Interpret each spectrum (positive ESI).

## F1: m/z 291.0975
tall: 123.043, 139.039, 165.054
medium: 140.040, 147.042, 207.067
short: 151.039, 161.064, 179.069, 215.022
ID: Ranked ion formulas (unconfirmed): C14H15N2O5+ (59% of fragment height). The first would be C14H14N2O5 as [M+H]+. Under C14H15N2O5+: peaks explained: 179.069 C10H11O3+, 165.054 C9H9O3+, 151.039 C8H7O3+, 139.039 C7H7O3+, 123.043 C7H7O2+. Elutes at 1.6 min.

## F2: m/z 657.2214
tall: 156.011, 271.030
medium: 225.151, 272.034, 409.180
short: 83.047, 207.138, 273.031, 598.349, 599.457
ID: Ranked ion formulas (unconfirmed): C31H37N4O10S+ (70% of fragment height). Elutes at 2.2 min.

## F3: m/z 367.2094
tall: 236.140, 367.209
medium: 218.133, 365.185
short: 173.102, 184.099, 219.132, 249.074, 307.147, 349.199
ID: Tentative composition C20H31O6+. A better scan would help confirm this. Elutes at 2.7 min.

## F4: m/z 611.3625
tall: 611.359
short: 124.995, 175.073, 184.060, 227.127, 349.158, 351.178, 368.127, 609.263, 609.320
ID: Tentative composition C27H56NaO13+. Another ion of the same compound would help confirm this. Elutes at 3.2 min.

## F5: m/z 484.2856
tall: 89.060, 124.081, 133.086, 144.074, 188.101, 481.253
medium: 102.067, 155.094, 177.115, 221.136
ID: Tentative composition C20H42N3O10+. A better scan would help confirm this. Elutes at 3.6 min.

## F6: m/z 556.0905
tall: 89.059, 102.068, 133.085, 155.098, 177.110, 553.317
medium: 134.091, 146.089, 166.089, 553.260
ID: Low-mass fragments fit 89.059 C4H9O2+. Possible markers: 89.059 (polyethylene glycol unit). Elutes at 4.0 min.

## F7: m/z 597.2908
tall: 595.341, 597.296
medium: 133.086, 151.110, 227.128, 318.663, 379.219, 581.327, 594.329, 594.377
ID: Low-mass fragments fit 133.086 C6H13O3+. Elutes at 4.3 min.

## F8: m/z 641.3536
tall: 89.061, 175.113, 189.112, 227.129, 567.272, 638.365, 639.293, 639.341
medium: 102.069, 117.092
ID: No confident match or formula. Elutes at 4.8 min.

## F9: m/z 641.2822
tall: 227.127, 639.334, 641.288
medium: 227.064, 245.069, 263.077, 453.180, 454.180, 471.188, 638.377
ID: Not annotated. Elutes at 5.0 min.

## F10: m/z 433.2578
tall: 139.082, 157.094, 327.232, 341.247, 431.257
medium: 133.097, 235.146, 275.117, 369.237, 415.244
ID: Tentative composition C25H37O6+. Much of the strong signal is not assigned to this ion. Elutes at 5.5 min.

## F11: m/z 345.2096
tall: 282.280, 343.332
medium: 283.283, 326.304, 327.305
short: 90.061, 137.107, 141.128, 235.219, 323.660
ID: Low-mass fragments fit 141.128 C9H17O+, 137.107 C8H13N2+. Elutes at 5.6 min.

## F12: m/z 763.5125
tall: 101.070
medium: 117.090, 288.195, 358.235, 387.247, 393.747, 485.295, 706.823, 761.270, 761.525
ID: Low-mass fragments fit 101.070 C4H9N2O+. Elutes at 10.1 min.
